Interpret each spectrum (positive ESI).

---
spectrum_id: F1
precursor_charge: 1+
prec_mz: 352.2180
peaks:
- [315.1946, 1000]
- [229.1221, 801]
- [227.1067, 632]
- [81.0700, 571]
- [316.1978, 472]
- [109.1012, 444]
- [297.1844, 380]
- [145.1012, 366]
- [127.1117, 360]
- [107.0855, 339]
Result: Reads as calcium adduct ion (CaC15H38NO3S+). Estimated probability 0.51. Elutes at 3.1 min.

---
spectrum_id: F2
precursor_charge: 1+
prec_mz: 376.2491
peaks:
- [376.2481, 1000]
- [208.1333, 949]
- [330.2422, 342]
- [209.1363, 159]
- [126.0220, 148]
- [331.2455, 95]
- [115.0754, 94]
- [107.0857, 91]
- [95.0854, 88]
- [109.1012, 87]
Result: Likely formula C22H33NO4 ([M+H]+, ion C22H34NO4+). Estimated probability 0.89. Elutes at 3.1 min.
Ranked candidates for C22H33NO4 [M+H]+: CC1(C(=O)O)CCCC2(C)C1CCC1(C)C3=C(CCC12)CN(CCO)C3=O (in silico) 0.12 | CC1(C(=O)O)CCCC2(C)C1CCC1(C)C3=C(CCC12)C(=O)N(CCO)C3 (in silico) 0.03 | something else 0.85
Peak formulas, by exact mass: m/z 95.0854 C7H11+ | m/z 107.0857 C8H11+ | m/z 109.1012 C8H13+ | m/z 115.0754 C6H11O2+ | m/z 208.1333 C12H18NO2+ loss of C10H16O2 | m/z 330.2422 C21H32NO2+ loss of CH2O2 | m/z 376.2481 precursor

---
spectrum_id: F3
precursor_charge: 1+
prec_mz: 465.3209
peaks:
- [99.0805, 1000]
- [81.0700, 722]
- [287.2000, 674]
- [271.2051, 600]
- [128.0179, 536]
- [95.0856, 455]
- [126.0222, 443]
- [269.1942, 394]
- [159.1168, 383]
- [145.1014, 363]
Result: By mass alone: 159.1168 C12H15+, 145.1014 C11H13+, 95.0856 C7H11+, 81.0700 C6H9+. Formula: undetermined. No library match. Elutes at 3.1 min.

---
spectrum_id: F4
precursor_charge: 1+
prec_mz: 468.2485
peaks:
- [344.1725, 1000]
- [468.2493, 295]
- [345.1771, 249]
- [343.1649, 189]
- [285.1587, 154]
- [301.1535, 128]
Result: Best ion formula, uncertain: C26H34N3O5+. May be an in-source fragment. Estimated probability 0.86. Elutes at 3.1 min.
Peak formulas, by exact mass: m/z 285.1587 C17H21N2O2+ loss of C9H13NO3 | m/z 301.1535 C17H21N2O3+ loss of C9H13NO2 | m/z 343.1649 C19H23N2O4+ loss of C7H11NO | m/z 344.1725 C19H24N2O4+• | m/z 468.2493 precursor

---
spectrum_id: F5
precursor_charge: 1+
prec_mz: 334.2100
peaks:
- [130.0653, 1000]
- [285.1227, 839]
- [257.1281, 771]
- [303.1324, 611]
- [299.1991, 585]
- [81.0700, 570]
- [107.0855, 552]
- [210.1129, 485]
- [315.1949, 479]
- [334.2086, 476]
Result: Best ion formula, uncertain: C20H29O4+. The selected precursor is its M+1 isotope peak. Estimated probability 0.87. Elutes at 3.2 min.

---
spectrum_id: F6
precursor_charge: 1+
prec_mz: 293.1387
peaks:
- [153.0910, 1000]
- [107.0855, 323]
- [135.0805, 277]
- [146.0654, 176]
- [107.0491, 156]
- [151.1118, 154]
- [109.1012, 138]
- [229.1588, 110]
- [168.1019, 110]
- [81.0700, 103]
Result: Likely formula C16H20O5 ([M+H]+, ion C16H21O5+). Estimated probability 0.72. Elutes at 3.2 min.
Peak formulas, by exact mass: m/z 81.0700 C6H9+ | m/z 107.0491 C7H7O+ loss of C9H14O4 | m/z 107.0855 C8H11+ loss of C8H10O5 | m/z 109.1012 C8H13+ loss of C8H8O5 | m/z 135.0805 C9H11O+ loss of C7H10O4 | m/z 151.1118 C10H15O+ loss of C6H6O4 | m/z 153.0910 C9H13O2+ loss of C7H8O3

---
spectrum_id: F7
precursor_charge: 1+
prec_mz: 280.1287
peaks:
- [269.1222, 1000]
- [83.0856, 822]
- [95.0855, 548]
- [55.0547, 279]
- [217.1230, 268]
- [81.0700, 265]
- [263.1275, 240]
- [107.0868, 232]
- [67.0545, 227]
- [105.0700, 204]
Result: By mass alone: 105.0700 C8H9+, 95.0855 C7H11+, 83.0856 C6H11+, 81.0700 C6H9+, 67.0545 C5H7+, 55.0547 C4H7+. Formula: undetermined. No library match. Elutes at 3.2 min.

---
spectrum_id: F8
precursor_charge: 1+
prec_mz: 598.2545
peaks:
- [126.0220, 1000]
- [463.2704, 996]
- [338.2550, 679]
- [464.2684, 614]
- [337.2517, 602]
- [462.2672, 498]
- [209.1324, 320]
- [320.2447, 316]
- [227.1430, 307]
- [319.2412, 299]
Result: Formula: undetermined. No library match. Elutes at 3.2 min.

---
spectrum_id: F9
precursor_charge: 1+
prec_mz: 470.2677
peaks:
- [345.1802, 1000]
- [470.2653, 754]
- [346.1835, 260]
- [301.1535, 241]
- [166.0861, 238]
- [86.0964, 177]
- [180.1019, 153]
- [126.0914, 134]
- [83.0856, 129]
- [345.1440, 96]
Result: By mass alone: 86.0964 C5H12N+, 83.0856 C6H11+. Often a marker: 86.0964 (leucine or isoleucine immonium); isomers are possible. Formula: undetermined. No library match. Elutes at 3.2 min.

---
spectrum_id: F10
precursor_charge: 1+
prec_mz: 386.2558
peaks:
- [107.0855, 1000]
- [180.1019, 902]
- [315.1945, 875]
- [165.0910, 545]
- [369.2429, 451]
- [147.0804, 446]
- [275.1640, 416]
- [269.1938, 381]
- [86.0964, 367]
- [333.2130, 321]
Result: Best ion formula, uncertain: C20H36NO6+. Estimated probability 0.76. Elutes at 3.2 min.
Peak formulas, by exact mass: m/z 107.0855 C8H11+ | m/z 147.0804 C10H11O+ | m/z 165.0910 C10H13O2+ | m/z 180.1019 C10H14NO2+ | m/z 275.1640 C17H23O3+ loss of C3H13NO3 | m/z 315.1945 C20H27O3+ loss of H9NO3

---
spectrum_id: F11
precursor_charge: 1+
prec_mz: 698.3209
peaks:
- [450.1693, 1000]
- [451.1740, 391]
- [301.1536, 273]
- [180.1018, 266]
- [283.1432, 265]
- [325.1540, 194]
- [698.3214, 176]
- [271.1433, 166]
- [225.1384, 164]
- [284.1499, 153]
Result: Likely formula C35H47N5O8S ([M+H]+, ion C35H48N5O8S+). Likely class: Tetrapyrroles and derivatives. Estimated probability 0.85. Elutes at 3.2 min.
Peak formulas, by exact mass: m/z 180.1018 C10H14NO2+ | m/z 698.3214 precursor

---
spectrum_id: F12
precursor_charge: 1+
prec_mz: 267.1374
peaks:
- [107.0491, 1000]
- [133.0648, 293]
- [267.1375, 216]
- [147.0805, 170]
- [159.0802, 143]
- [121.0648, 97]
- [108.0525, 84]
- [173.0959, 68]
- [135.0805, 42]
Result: Likely formula C18H18O2 ([M+H]+, ion C18H19O2+). Estimated probability 0.78. Elutes at 3.2 min.
Ranked candidates for C18H18O2 [M+H]+: 4b,5,6,10b,11,12-hexahydrochrysene-2,8-diol, Oc1ccc2c(c1)CCC1c3ccc(O)cc3CCC21 0.08 | Oc1ccc2c(c1)CCC1(C2)Cc2ccc(O)cc2C1 0.05 | Oc1ccc2c(c1)CC1(CC2)Cc2ccc(O)cc2C1 0.04 | something else 0.83
Peak formulas, by exact mass: m/z 107.0491 C7H7O+ loss of C11H12O | m/z 121.0648 C8H9O+ loss of C10H10O | m/z 133.0648 C9H9O+ loss of C9H10O | m/z 135.0805 C9H11O+ loss of C9H8O | m/z 147.0805 C10H11O+ loss of C8H8O | m/z 159.0802 C11H11O+ loss of C7H8O | m/z 173.0959 C12H13O+ loss of C6H6O | m/z 267.1375 precursor

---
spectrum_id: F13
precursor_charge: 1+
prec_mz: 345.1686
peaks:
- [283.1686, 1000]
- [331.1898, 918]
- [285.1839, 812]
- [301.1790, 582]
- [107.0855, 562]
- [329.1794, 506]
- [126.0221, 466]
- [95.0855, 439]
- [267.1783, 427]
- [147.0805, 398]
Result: Precursor loses CO2 to 301.1790. By mass alone: 107.0855 C8H11+, 95.0855 C7H11+. Formula: undetermined. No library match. Elutes at 3.3 min.

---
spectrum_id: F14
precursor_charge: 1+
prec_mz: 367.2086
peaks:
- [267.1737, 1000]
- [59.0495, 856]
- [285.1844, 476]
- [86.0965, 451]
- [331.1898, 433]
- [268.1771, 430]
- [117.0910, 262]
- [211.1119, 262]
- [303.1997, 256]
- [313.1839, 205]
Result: Precursor loses 2 H2O to 331.1898. By mass alone: 86.0965 C5H12N+, 59.0495 C3H7O+. Often a marker: 86.0965 (leucine or isoleucine immonium); isomers are possible. Formula: undetermined. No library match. Elutes at 3.3 min.

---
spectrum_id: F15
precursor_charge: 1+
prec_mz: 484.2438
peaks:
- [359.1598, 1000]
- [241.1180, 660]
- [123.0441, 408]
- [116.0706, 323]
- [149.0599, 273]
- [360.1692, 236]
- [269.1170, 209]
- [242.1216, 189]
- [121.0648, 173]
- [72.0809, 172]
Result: Best ion formula, uncertain: C26H34N3O6+. The call may need more than this one scan. Estimated probability 0.52. Elutes at 3.3 min.
Peak formulas, by exact mass: m/z 72.0809 C4H10N+ | m/z 116.0706 C5H10NO2+ | m/z 121.0648 C8H9O+ | m/z 123.0441 C7H7O2+ | m/z 149.0599 C9H9O2+ | m/z 241.1180 C11H17N2O4+ | m/z 269.1170 C17H17O3+ | m/z 359.1598 C19H23N2O5+ loss of C7H11NO | m/z 360.1692 C19H24N2O5+•

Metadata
Species: Mus musculus
Instrument: Q-Exactive
Preparation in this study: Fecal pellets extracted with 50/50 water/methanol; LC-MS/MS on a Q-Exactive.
Dose: 8 weeks
Medium: high-fat diet
Cage: 2
Time: collection 5
Latitude and longitude as deposited: 32.84 N, 117.26 W
Genotype: LDLR knockout
Extract: 50/50 water/methanol
Treatment: intermittent hypoxia (IHH)
Setting: In chamber
Material: feces
Title: Mouse Fecal Metabolites
MassIVE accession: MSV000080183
